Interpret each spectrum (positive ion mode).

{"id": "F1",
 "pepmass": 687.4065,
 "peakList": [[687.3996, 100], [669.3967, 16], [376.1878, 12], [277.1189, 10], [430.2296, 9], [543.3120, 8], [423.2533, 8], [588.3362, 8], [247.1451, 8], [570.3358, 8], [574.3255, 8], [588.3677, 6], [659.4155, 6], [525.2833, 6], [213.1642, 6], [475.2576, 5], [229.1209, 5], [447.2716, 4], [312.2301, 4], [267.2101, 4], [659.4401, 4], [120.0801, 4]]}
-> Neutral losses: H2O to 669.3967, CO to 659.4155. Tentative formulas, best first: C34H59N2O12+, score 0.12. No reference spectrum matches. Eluted at 366 s.

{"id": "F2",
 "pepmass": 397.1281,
 "peakList": [[397.1262, 100, "C22H21O7+ precursor"], [279.0280, 34], [341.0634, 33, "C18H13O7+ loss of C4H8"], [365.0995, 30, "C21H17O6+ loss of CH4O"], [309.0400, 24, "C17H9O6+ loss of C5H12O"], [313.0690, 19, "C17H13O6+ loss of C5H8O"], [326.0397, 16], [369.1277, 13], [311.0479, 12], [251.0382, 10], [283.0611, 7, "C16H11O5+"], [351.1751, 6], [223.0364, 6], [281.0430, 5, "C16H9O5+"], [382.1236, 4], [326.0219, 3], [327.0542, 3], [369.1478, 3], [365.1255, 3], [333.1827, 2], [311.0223, 2], [310.0448, 2]]}
-> C22H21O7+; most likely C22H20O7 as [M+H]+. No structure assigned. Confidence 0.82. Eluted at 371 s.

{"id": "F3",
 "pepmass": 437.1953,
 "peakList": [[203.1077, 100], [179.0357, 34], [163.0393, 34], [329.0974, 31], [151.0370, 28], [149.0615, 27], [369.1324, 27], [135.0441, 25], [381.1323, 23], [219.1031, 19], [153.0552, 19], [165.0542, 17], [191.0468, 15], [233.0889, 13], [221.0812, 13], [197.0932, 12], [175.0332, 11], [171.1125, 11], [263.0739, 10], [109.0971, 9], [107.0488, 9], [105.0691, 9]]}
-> Neutral losses: C4H8 to 381.1323, C5H8 to 369.1324. No formula scored well. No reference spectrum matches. Eluted at 372 s.

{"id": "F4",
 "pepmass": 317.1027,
 "peakList": [[207.0634, 100], [149.0597, 97, "C9H9O2+"], [179.0684, 95], [151.0732, 55], [121.0663, 35, "C8H9O+"], [106.0404, 29], [81.0697, 18, "C6H9+"], [77.0399, 18, "C6H5+"], [55.0552, 17, "C4H7+"], [79.0558, 15, "C6H7+"], [91.0534, 13, "C7H7+"], [123.0797, 11, "C8H11O+"], [95.0859, 10, "C7H11+"], [137.0251, 8, "C7H5O3+"], [118.0408, 7], [84.0930, 6], [317.1018, 6, "C17H17O6+ precursor"], [69.0697, 6, "C5H9+"], [147.0435, 4, "C9H7O2+"], [96.0884, 3]]}
-> C17H17O6+; most likely C17H16O6 as [M+H]+. No structure assigned. Confidence 0.73. Eluted at 373 s.

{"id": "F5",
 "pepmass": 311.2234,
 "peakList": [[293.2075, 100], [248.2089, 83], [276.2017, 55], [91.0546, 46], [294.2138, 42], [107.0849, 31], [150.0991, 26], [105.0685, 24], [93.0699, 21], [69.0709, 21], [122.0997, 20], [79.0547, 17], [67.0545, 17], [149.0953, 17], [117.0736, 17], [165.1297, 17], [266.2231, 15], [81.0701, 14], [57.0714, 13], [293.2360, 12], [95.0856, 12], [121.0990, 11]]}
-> Best ion formula, uncertain: C18H31O4+. This scan alone may not settle the call. Some main peaks are unassigned, so the spectrum may be mixed. Eluted at 379 s.

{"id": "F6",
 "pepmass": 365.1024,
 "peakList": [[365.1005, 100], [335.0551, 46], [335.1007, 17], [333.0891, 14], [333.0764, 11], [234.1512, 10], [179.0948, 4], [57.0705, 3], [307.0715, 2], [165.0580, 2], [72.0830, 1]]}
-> Neutral losses: CH4O to 333.0764. By mass alone: 57.0705 C4H9+. No formula scored well. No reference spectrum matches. Eluted at 379 s.

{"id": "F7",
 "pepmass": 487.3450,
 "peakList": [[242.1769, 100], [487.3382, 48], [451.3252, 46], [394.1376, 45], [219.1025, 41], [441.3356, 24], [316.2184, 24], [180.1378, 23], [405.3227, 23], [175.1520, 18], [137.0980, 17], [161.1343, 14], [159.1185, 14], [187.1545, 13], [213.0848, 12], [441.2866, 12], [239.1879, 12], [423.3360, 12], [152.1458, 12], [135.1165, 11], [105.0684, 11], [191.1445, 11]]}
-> The ion is C30H47O5+. This scan alone may not settle the call. Eluted at 379 s.

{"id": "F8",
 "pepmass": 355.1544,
 "peakList": [[299.0910, 100, "C17H15O5+ loss of C4H8"], [284.0663, 66], [286.0853, 40], [123.0426, 30], [256.0761, 29], [241.0474, 18], [271.1010, 18], [241.0874, 14, "C15H13O3+"], [165.0625, 14], [137.0577, 13], [135.0434, 13, "C8H7O2+"], [255.0617, 12], [91.0562, 11], [271.0536, 10], [239.0662, 9], [243.0660, 8, "C14H11O4+"], [107.0488, 8, "C7H7O+"], [283.0498, 8], [271.0696, 8], [189.0903, 6, "C12H13O2+"], [161.0554, 6], [310.2316, 5]]}
-> C21H23O5+; most likely C21H22O5 as [M+H]+. No structure assigned. Confidence 0.84. Eluted at 380 s.

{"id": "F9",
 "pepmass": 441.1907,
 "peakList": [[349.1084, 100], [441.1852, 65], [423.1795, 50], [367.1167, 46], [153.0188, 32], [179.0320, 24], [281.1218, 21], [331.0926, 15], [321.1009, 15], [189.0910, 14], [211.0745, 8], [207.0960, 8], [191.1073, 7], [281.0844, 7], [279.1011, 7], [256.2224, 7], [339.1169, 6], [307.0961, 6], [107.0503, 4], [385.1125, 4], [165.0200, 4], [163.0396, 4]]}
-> Neutral losses: H2O to 423.1795. Tentative formulas, best first: C26H25N4O3+, score 0.12. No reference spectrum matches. Eluted at 382 s.

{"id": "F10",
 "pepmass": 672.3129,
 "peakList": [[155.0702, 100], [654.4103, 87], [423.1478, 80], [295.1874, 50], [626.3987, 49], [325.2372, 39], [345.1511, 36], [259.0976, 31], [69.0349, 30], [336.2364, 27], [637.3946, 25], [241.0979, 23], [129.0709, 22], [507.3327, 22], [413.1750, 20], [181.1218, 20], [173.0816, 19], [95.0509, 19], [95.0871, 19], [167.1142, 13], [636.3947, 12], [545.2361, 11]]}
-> By mass alone: 129.0709 C10H9+, 95.0871 C7H11+, 95.0509 C6H7O+, 69.0349 C4H5O+. No formula scored well. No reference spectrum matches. Eluted at 383 s.

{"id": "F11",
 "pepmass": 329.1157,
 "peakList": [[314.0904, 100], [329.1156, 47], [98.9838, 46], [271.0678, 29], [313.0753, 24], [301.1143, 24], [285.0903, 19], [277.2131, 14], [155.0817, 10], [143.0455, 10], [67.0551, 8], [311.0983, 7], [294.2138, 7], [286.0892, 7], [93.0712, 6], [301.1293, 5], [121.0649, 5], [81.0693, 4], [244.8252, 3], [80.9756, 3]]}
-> By mass alone: 93.0712 C7H9+, 67.0551 C5H7+. No formula scored well. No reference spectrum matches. Eluted at 383 s.

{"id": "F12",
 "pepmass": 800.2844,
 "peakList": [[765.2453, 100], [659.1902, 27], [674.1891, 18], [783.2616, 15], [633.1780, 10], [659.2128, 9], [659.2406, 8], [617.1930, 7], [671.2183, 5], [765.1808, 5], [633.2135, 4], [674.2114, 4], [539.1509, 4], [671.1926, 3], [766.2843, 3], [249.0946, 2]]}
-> Neutral losses: NH3 to 783.2616, H2O + NH3 to 765.2453. No formula scored well. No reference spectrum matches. Eluted at 386 s.

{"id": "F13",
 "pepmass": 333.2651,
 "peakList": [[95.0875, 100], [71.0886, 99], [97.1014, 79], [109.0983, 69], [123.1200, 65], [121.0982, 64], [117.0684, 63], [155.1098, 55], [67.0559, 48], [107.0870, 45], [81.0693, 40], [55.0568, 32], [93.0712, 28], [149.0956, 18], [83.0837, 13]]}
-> By mass alone: 107.0870 C8H11+, 97.1014 C7H13+, 93.0712 C7H9+, 67.0559 C5H7+. No formula scored well. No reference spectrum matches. Eluted at 386 s.

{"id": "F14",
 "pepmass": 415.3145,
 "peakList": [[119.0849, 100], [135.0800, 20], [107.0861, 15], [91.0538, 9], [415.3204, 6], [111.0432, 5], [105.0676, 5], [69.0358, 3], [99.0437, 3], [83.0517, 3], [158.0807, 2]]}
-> By mass alone: 107.0861 C8H11+. Tentative formulas, best first: C22H43N2O5+, score 0.23. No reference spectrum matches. Eluted at 387 s.

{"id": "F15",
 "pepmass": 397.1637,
 "peakList": [[341.1016, 100, "C19H17O6+ loss of C4H8"], [137.0592, 68, "C8H9O2+"], [205.0496, 37, "C11H9O4+"], [107.0490, 26, "C7H7O+"], [351.1803, 23], [102.1319, 12], [211.0659, 11], [151.0387, 7, "C8H7O3+"], [79.0541, 7, "C6H7+"], [151.0302, 6], [333.1776, 6], [295.0619, 5, "C17H11O5+"], [122.0326, 5], [109.1009, 5, "C8H13+"], [316.2019, 3]]}
-> C23H25O6+; most likely C23H24O6 as [M+H]+. No structure assigned. Confidence 0.81. Eluted at 390 s.

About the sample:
Source given for the study: unidentified soil organisms
MS platform: TripleTOF 5600
Method: positive mode, TripleTOF 5600
Material: soil
Dataset: Nitrogen deposition soil samples
